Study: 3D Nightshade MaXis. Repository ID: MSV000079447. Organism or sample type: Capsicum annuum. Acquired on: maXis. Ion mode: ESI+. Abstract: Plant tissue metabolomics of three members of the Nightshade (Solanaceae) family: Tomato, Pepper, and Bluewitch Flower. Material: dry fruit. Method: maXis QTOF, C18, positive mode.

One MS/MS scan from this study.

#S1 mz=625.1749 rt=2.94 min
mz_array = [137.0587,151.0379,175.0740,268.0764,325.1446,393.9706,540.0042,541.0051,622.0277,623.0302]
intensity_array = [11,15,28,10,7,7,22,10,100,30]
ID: The ion is C28H33O16+. A better scan would help confirm this. Much of the strong signal is not assigned to this ion.
